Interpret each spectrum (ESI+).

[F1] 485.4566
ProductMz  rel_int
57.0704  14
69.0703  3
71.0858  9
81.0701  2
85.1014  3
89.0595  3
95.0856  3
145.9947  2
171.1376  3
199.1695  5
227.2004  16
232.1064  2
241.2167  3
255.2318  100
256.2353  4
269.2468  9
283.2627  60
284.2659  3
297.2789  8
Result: Best ion formula, uncertain: C30H61O4+. (p = 0.89). It comes off at 4.4 min.
Peaks:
297.2789 C19H37O2+
283.2627 C18H35O2+
269.2468 C17H33O2+
255.2318 C16H31O2+
227.2004 C14H27O2+
199.1695 C12H23O2+
71.0858 C5H11+
57.0704 C4H9+

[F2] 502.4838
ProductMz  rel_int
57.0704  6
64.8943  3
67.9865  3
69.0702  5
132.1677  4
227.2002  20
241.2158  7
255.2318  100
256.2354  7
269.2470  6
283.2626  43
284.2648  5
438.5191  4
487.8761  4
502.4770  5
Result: Best ion formula, uncertain: C30H64NO4+. Another ion of the same compound would help confirm this. (p = 0.80). It comes off at 4.4 min.
Peaks:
269.2470 C17H33O2+
255.2318 C16H31O2+
241.2158 C15H29O2+
227.2002 C14H27O2+
69.0702 C5H9+
57.0704 C4H9+

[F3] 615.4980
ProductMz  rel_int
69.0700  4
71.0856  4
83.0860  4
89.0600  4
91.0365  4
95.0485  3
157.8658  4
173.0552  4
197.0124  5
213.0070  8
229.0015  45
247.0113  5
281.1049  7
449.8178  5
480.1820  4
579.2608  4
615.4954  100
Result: Fragments with one fitting formula: 173.0552 C6H9N2O4+, 89.0600 C4H9O2+, 83.0860 C6H11+, 71.0856 C5H11+, 69.0700 C5H9+. It comes off at 4.4 min.

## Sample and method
Instrument: Q Exactive
Study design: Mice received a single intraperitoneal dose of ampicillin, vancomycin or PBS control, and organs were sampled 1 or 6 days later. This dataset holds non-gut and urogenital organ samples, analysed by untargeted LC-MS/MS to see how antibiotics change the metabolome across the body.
Run type: blank
Study: ABX 3D Mouse Plates 22-28
Tags: 3DMouse
